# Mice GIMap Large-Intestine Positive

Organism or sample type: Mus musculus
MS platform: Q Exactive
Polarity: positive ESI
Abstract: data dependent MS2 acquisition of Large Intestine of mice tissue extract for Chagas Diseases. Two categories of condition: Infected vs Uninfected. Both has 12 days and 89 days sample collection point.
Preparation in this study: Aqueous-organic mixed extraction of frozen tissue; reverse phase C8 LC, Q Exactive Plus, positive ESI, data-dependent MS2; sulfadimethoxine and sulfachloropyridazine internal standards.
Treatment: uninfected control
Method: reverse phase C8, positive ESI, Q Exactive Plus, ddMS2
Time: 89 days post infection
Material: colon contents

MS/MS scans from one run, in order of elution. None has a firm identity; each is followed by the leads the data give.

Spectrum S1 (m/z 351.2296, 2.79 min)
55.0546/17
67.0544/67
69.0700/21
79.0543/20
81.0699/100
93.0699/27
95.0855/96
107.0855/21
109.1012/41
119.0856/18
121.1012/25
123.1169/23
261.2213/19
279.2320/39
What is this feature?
Low-mass fragments fit 123.1169 C9H15+, 121.1012 C9H13+, 119.0856 C9H11+, 109.1012 C8H13+, 107.0855 C8H11+, 95.0855 C7H11+, 93.0699 C7H9+, 81.0699 C6H9+, 79.0543 C6H7+, 69.0700 C5H9+, 67.0544 C5H7+, 55.0546 C4H7+.

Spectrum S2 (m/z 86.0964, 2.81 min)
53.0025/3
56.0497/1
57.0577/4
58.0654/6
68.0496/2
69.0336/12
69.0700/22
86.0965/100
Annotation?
Ion C5H12N+, likely [M+H]+ of C5H11N; structure open.
Chance of each structure for C5H11N [M+H]+: pentan-2-imine, CCCC(C)=N (11%) | Piperidine, C1CCNCC1 (10%) | other (79%)
Annotated peaks: 56.0497 C3H6N+ (loss of C2H6) | 58.0654 C3H8N+ (loss of C2H4) | 69.0700 C5H9+ (loss of NH3) | 86.0965 C5H12N+ precursor

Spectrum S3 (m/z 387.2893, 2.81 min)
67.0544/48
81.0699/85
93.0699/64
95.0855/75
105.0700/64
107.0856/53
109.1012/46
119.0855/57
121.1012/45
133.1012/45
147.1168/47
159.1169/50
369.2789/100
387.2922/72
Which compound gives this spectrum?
Mass differences fit H2O to 369.2789. Low-mass fragments fit 159.1169 C12H15+, 147.1168 C11H15+, 133.1012 C10H13+, 121.1012 C9H13+, 119.0855 C9H11+, 109.1012 C8H13+, 107.0856 C8H11+, 105.0700 C8H9+, 95.0855 C7H11+, 93.0699 C7H9+, 81.0699 C6H9+, 67.0544 C5H7+.

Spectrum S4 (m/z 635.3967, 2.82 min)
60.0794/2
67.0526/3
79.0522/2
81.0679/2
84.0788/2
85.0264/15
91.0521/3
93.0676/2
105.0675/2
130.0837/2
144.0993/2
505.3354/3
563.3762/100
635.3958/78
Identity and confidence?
Ion C30H60NaO12+, likely [M+Na]+ of C30H60O12; structure open. Another ion of the same compound would help confirm this.
Annotated peaks: 85.0264 C2H6NaO2+ | 563.3762 C27H56NaO10+ (loss of C3H4O2) | 635.3958 C30H60NaO12+ precursor

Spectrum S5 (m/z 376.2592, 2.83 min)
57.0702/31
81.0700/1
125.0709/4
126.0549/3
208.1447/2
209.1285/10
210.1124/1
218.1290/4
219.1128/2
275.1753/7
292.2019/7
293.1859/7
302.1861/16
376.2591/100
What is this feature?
Likely CC(C)(C)C(=O)Nc1cc(NC(=O)C(C)(C)C)cc(NC(=O)C(C)(C)C)c1 (C21H33N3O3, [M+H]+). Class: Benzene and substituted derivatives.
Chance of each structure for C21H33N3O3 [M+H]+: CC(C)(C)C(=O)Nc1cc(NC(=O)C(C)(C)C)cc(NC(=O)C(C)(C)C)c1 (75%) | other (25%)
Annotated peaks: 57.0702 C4H9+ | 81.0700 C6H9+ | 125.0709 C6H9N2O+ | 126.0549 C6H8NO2+ | 208.1447 C11H18N3O+ | 209.1285 C11H17N2O2+ | 210.1124 C11H16NO3+ | 218.1290 C12H16N3O+ | 219.1128 C12H15N2O2+ | 275.1753 C16H23N2O2+ | 292.2019 C16H26N3O2+ (loss of C5H8O) | 293.1859 C16H25N2O3+ (loss of C5H9N) | 302.1861 C17H24N3O2+ (loss of C4H10O) | 376.2591 C21H34N3O3+ precursor

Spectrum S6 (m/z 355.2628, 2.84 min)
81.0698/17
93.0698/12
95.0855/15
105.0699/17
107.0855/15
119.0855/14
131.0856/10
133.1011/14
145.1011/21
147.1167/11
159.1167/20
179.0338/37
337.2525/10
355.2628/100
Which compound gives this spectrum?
Ion formula C24H35O2+; adduct and structure open. Possibly formed in the source.
Annotated peaks: 81.0698 C6H9+ | 93.0698 C7H9+ | 95.0855 C7H11+ | 105.0699 C8H9+ | 107.0855 C8H11+ | 119.0855 C9H11+ | 131.0856 C10H11+ | 133.1011 C10H13+ | 145.1011 C11H13+ | 147.1167 C11H15+ | 159.1167 C12H15+ | 337.2525 C24H33O+ (loss of H2O) | 355.2628 C24H35O2+ precursor

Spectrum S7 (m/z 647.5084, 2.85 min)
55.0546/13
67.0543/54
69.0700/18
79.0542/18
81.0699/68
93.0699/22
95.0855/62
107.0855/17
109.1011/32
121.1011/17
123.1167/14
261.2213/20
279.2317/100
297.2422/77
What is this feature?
Ranked ion formulas (unconfirmed): C36H71O9+, score 0.81. Top candidate: [M+H]+ of C36H70O9. If C36H71O9+: assigned ions: 297.2422 C18H33O3+, 279.2317 C18H31O2+, 261.2213 C18H29O+, 123.1167 C9H15+, 121.1011 C9H13+, 109.1011 C8H13+, 107.0855 C8H11+, 95.0855 C7H11+, 93.0699 C7H9+, 81.0699 C6H9+, 79.0542 C6H7+, 69.0700 C5H9+, 67.0543 C5H7+, 55.0546 C4H7+.

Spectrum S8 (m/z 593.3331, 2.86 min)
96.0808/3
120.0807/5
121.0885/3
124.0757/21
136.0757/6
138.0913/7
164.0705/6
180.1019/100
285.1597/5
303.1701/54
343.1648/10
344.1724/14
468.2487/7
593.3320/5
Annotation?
Likely Urobilinogen, CCC1=C(C)C(Cc2[nH]c(Cc3[nH]c(CC4NC(=O)C(C)=C4CC)c(C)c3CCC(=O)O)c(CCC(=O)O)c2C)NC1=O (C33H44N4O6, [M+H]+).
Chance of each structure for C33H44N4O6 [M+H]+: Urobilinogen, CCC1=C(C)C(Cc2[nH]c(Cc3[nH]c(CC4NC(=O)C(C)=C4CC)c(C)c3CCC(=O)O)c(CCC(=O)O)c2C)NC1=O (71%) | CCC1=C(C)C(Cc2[nH]c(Cc3[nH]c(CC4NC(=O)C(CC)=C4C)c(C)c3CCC(=O)O)c(CCC(=O)O)c2C)NC1=O (6%) | other (23%)
Annotated peaks: 120.0807 C8H10N+ | 124.0757 C7H10NO+ | 136.0757 C8H10NO+ | 138.0913 C8H12NO+ | 164.0705 C9H10NO2+ | 180.1019 C10H14NO2+ | 285.1597 C17H21N2O2+ | 303.1701 C17H23N2O3+ | 343.1648 C19H23N2O4+ | 344.1724 C19H24N2O4+• | 468.2487 C26H34N3O5+ | 593.3320 C33H45N4O6+ precursor

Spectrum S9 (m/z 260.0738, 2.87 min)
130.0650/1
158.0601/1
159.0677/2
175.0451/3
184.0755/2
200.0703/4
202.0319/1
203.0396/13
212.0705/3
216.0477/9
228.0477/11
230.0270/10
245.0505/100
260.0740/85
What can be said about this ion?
Ion C14H14NO2S+, likely [M+H]+ of C14H13NO2S; structure open.
Annotated peaks: 200.0703 C12H10NO2+ (loss of C2H4S) | 203.0396 C11H9NOS+• | 216.0477 C12H10NOS+ (loss of C2H4O) | 228.0477 C13H10NOS+ (loss of CH4O) | 230.0270 C12H8NO2S+ (loss of C2H6) | 245.0505 C13H11NO2S+• | 260.0740 C14H14NO2S+ precursor

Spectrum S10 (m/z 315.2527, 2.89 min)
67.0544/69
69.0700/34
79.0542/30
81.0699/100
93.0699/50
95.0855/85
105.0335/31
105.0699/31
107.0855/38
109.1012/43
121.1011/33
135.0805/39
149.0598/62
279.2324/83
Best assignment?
Tentatively the lipid FA 18:1;O2 (C18H34O4, [M+H]+).
Annotated peaks: 67.0544 C5H7+ | 69.0700 C5H9+ | 79.0542 C6H7+ | 81.0699 C6H9+ | 93.0699 C7H9+ | 95.0855 C7H11+ | 105.0335 C7H5O+ | 105.0699 C8H9+ | 107.0855 C8H11+ | 109.1012 C8H13+ | 121.1011 C9H13+ | 135.0805 C9H11O+ | 279.2324 C18H31O2+ (loss of 2 H2O)

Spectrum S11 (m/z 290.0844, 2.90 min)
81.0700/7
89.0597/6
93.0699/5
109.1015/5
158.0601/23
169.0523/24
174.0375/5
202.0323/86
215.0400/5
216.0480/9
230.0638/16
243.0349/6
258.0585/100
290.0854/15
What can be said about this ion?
Ion C15H16NO3S+, likely [M+H]+ of C15H15NO3S; structure open.
Annotated peaks: 81.0700 C6H9+ | 93.0699 C7H9+ | 158.0601 C10H8NO+ | 169.0523 C11H7NO+• | 174.0375 C10H8NS+ | 202.0323 C11H8NOS+ (loss of C4H8O2) | 216.0480 C12H10NOS+ (loss of C3H6O2) | 230.0638 C13H12NOS+ (loss of C2H4O2) | 258.0585 C14H12NO2S+ (loss of CH4O) | 290.0854 C15H16NO3S+ precursor

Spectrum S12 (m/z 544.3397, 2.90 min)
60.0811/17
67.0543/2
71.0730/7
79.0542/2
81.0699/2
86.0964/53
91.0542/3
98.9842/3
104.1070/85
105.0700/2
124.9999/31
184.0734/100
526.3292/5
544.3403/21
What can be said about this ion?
Best ion formula, uncertain: C26H52NNaO7P+. Another ion of the same compound would help confirm this.
Annotated peaks: 60.0811 C3H10N+ | 86.0964 C5H12N+ | 104.1070 C5H14NO+ | 544.3403 C26H52NNaO7P+ precursor

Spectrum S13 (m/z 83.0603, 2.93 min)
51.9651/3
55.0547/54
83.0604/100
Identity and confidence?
Ion formula C4H7N2+; adduct and structure open. This scan alone may not settle the call.

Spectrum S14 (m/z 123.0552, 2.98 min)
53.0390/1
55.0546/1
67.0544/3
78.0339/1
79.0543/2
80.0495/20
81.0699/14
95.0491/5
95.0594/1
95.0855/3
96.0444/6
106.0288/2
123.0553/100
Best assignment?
Tentatively Nicotinamide, NC(=O)c1cccnc1 or a related isomer (C6H6N2O, [M+H]+). Class: Pyridines and derivatives.
Chance of each structure for C6H6N2O [M+H]+: Nicotinamide, NC(=O)c1cccnc1 (40%) | other (60%)
Annotated peaks: 67.0544 C5H7+ (loss of CN2O) | 78.0339 C5H4N+ (loss of CH3NO) | 80.0495 C5H6N+ (loss of HNCO) | 96.0444 C5H6NO+ (loss of HCN) | 106.0288 C6H4NO+ (loss of NH3) | 123.0553 C6H7N2O+ precursor

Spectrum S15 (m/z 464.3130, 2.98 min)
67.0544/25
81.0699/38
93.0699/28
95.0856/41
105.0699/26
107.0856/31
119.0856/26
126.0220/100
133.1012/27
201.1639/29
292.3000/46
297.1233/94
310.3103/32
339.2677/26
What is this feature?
Tentatively the lipid LPE O-18:2 (C23H46NO6P, [M+H]+).
Annotated peaks: 67.0544 C5H7+ | 81.0699 C6H9+ | 93.0699 C7H9+ | 95.0856 C7H11+ | 105.0699 C8H9+ | 107.0856 C8H11+ | 119.0856 C9H11+ | 133.1012 C10H13+ | 201.1639 C15H21+ | 292.3000 C20H38N+ | 310.3103 C20H40NO+

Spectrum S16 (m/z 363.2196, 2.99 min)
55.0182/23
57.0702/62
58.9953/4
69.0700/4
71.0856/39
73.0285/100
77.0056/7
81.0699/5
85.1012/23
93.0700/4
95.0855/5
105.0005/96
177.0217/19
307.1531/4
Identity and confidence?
Best ion formula, uncertain: C18H35O5S+.
Chance of each structure for C18H34O5S [M+H]+: CCCCCCCCCCCCOC(=O)CCS(=O)CCC(=O)O (in silico) (17%) | other (83%)
Annotated peaks: 55.0182 C3H3O+ | 57.0702 C4H9+ | 69.0700 C5H9+ | 71.0856 C5H11+ | 73.0285 C3H5O2+ | 77.0056 C2H5OS+ | 81.0699 C6H9+ | 85.1012 C6H13+ | 95.0855 C7H11+ | 105.0005 C3H5O2S+ | 177.0217 C6H9O4S+

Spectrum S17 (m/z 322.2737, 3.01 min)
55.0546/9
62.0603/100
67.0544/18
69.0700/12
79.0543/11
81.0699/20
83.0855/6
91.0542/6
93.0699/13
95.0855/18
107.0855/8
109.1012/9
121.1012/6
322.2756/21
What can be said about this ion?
Tentatively the lipid NAE 18:3 (C20H35NO2, [M+H]+).
Annotated peaks: 55.0546 C4H7+ | 62.0603 C2H8NO+ | 67.0544 C5H7+ | 69.0700 C5H9+ | 79.0543 C6H7+ | 81.0699 C6H9+ | 83.0855 C6H11+ | 91.0542 C7H7+ | 93.0699 C7H9+ | 95.0855 C7H11+ | 107.0855 C8H11+ | 109.1012 C8H13+ | 121.1012 C9H13+ | 322.2756 C20H36NO2+ precursor

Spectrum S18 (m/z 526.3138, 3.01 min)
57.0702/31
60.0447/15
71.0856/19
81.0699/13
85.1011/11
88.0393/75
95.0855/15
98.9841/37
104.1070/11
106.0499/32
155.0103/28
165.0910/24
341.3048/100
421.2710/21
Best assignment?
Tentatively the lipid LPS 18:0 (C24H48NO9P, [M+H]+).
Annotated peaks: 57.0702 C4H9+ | 60.0447 C2H6NO+ | 71.0856 C5H11+ | 81.0699 C6H9+ | 85.1011 C6H13+ | 88.0393 C3H6NO2+ | 95.0855 C7H11+ | 98.9841 H4O4P+ | 104.1070 C5H14NO+ | 106.0499 C3H8NO3+ | 155.0103 C3H8O5P+ | 165.0910 C10H13O2+ | 341.3048 C21H41O3+ | 421.2710 C21H42O6P+

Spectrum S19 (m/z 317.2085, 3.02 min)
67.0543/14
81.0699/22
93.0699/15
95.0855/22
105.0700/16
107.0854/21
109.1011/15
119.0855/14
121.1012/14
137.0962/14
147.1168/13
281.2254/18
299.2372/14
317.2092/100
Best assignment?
Low-mass fragments fit 147.1168 C11H15+, 137.0962 C9H13O+, 121.1012 C9H13+, 119.0855 C9H11+, 109.1011 C8H13+, 107.0854 C8H11+, 105.0700 C8H9+, 95.0855 C7H11+, 93.0699 C7H9+, 81.0699 C6H9+, 67.0543 C5H7+.

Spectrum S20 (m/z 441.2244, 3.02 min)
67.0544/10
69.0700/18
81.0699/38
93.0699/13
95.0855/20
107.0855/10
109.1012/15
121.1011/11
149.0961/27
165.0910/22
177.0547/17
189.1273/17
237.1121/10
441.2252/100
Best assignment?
Ion C24H34NaO6+, likely [M+Na]+ of C24H34O6; structure open. Class: Prenol lipids. Another ion of the same compound would help confirm this.
Annotated peaks: 67.0544 C5H7+ | 69.0700 C5H9+ | 81.0699 C6H9+ | 93.0699 C7H9+ | 95.0855 C7H11+ | 107.0855 C8H11+ | 109.1012 C8H13+ | 121.1011 C9H13+ | 149.0961 C10H13O+ | 165.0910 C10H13O2+ | 177.0547 C10H9O3+ | 189.1273 C13H17O+ | 237.1121 C13H17O4+ | 441.2252 C24H34NaO6+ precursor

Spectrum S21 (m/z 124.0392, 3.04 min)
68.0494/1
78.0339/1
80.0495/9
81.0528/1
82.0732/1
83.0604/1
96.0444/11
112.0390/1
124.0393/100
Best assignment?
[M+H]+ of C6H5NO2; probably nicotinic acid, O=C(O)c1cccnc1 or a near isomer. Class: Pyridines and derivatives.
Chance of each structure for C6H5NO2 [M+H]+: nicotinic acid, O=C(O)c1cccnc1 (38%) | Isonicotinic acid, O=C(O)c1ccncc1 (7%) | 1,4-dihydrofuro[3,4-b]pyrrol-6-one, O=C1OCc2cc[nH]c21 (3%) | other (52%)
Annotated peaks: 68.0494 C4H6N+ (loss of C2O2) | 78.0339 C5H4N+ (loss of CH2O2) | 80.0495 C5H6N+ (loss of CO2) | 96.0444 C5H6NO+ (loss of CO) | 124.0393 C6H6NO2+ precursor

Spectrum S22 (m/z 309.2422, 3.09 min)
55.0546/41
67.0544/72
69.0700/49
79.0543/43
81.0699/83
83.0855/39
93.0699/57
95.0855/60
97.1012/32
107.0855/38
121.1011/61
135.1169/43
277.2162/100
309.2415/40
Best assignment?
Tentatively the lipid FA 18:3;O methyl ester (C19H32O3, [M+H]+).
Annotated peaks: 55.0546 C4H7+ | 67.0544 C5H7+ | 69.0700 C5H9+ | 79.0543 C6H7+ | 81.0699 C6H9+ | 83.0855 C6H11+ | 93.0699 C7H9+ | 95.0855 C7H11+ | 97.1012 C7H13+ | 107.0855 C8H11+ | 121.1011 C9H13+ | 135.1169 C10H15+ | 277.2162 C18H29O2+ (loss of CH4O) | 309.2415 C19H33O3+ precursor

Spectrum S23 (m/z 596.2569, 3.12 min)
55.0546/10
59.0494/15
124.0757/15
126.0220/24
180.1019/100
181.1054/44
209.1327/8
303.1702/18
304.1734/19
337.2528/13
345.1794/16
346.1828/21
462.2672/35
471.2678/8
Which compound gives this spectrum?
Tentatively 3-Sulfocholyltaurine, CC(CCC(=O)NCCS(=O)(=O)O)C1CCC2C3C(O)CC4CC(OS(=O)(=O)O)CCC4(C)C3CC(O)C12C or a related isomer (C26H45NO10S2, [M+H]+).
Chance of each structure for C26H45NO10S2 [M+H]+: 3-Sulfocholyltaurine, CC(CCC(=O)NCCS(=O)(=O)O)C1CCC2C3C(O)CC4CC(OS(=O)(=O)O)CCC4(C)C3CC(O)C12C (16%) | CC(CCC(=O)NCCS(=O)(=O)O)C1CCC2C3C(OS(=O)(=O)O)CC4CC(O)CCC4(C)C3CC(O)C12C (10%) | CC(CCC(=O)NCCS(=O)(=O)O)C1CCC2C3C(OS(=O)(=O)O)C(O)C4CC(O)CCC4(C)C3CCC12C (4%) | other (70%)
Annotated peaks: 55.0546 C4H7+ | 59.0494 C3H7O+ | 124.0757 C7H10NO+ | 126.0220 C2H8NO3S+ | 180.1019 C10H14NO2+ | 209.1327 C16H17+ | 304.1734 C18H26NOS+ | 337.2528 C24H33O+

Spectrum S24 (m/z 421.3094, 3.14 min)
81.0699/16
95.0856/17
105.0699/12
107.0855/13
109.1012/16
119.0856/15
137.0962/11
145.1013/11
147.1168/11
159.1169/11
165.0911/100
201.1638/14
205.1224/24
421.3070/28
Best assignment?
Best ion formula, uncertain: C29H41O2+.
Chance of each structure: CC(C)=CCCC(C)=CC=CC(C)=CC=CC1(C)CCc2c(C)c(O)c(C)c(C)c2O1 as [M+H]+ (19%) | COc1cc(C)c(OC)c(CC=C(C)CC(O)C=C(C)CCC=C(C)C(O)CC=C(C)C)c1 as [M+H-2H2O]+ (in silico) (5%) | CC(=CCCC(C)=CCCC1(C)CCc2c(C)c(O)c(C)c(C)c2O1)CCC=C(CO)CO as [M+H-2H2O]+ (3%) | other (73%)
Annotated peaks: 81.0699 C6H9+ | 95.0856 C7H11+ | 105.0699 C8H9+ | 107.0855 C8H11+ | 109.1012 C8H13+ | 119.0856 C9H11+ | 137.0962 C9H13O+ | 145.1013 C11H13+ | 147.1168 C11H15+ | 159.1169 C12H15+ | 165.0911 C10H13O2+ | 201.1638 C15H21+ | 205.1224 C13H17O2+ | 421.3070 C29H41O2+ precursor

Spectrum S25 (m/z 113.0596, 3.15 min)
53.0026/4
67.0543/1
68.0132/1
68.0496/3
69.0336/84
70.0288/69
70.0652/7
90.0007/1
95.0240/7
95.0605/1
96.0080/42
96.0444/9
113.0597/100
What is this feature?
Ion formula C6H9O2+; adduct and structure open.

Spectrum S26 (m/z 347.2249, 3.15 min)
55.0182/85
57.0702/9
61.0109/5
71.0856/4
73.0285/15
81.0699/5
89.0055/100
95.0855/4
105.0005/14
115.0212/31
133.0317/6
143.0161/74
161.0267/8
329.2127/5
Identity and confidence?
Tentatively 3-(3-dodecoxy-3-oxopropyl)sulfanylpropanoic acid, CCCCCCCCCCCCOC(=O)CCSCCC(=O)O or a related isomer (C18H34O4S, [M+H]+). Class: Carboxylic acids and derivatives.
Chance of each structure for C18H34O4S [M+H]+: 3-(3-dodecoxy-3-oxopropyl)sulfanylpropanoic acid, CCCCCCCCCCCCOC(=O)CCSCCC(=O)O (65%) | other (35%)
Annotated peaks: 55.0182 C3H3O+ | 57.0702 C4H9+ | 61.0109 C2H5S+ | 71.0856 C5H11+ | 73.0285 C3H5O2+ | 81.0699 C6H9+ | 89.0055 C3H5OS+ | 95.0855 C7H11+ | 105.0005 C3H5O2S+ | 115.0212 C5H7OS+ | 133.0317 C5H9O2S+ | 143.0161 C6H7O2S+ | 161.0267 C6H9O3S+

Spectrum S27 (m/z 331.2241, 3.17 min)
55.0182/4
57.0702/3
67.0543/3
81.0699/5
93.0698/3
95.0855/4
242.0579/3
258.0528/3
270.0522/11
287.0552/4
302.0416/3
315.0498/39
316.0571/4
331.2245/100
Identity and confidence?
Best ion formula, uncertain: C19H32NaO3+.

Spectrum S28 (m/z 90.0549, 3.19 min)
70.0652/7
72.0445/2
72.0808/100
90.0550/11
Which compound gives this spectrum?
Ion formula C3H8NO2+; adduct and structure open. Some main peaks are unassigned, so the spectrum may be mixed.

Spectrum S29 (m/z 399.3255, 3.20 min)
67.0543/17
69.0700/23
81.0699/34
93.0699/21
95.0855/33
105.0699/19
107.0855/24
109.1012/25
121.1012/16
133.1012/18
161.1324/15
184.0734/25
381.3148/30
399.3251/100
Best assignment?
Mass differences fit H2O to 381.3148. Low-mass fragments fit 161.1324 C12H17+, 133.1012 C10H13+, 121.1012 C9H13+, 109.1012 C8H13+, 107.0855 C8H11+, 105.0699 C8H9+, 95.0855 C7H11+, 93.0699 C7H9+, 81.0699 C6H9+, 69.0700 C5H9+, 67.0543 C5H7+.
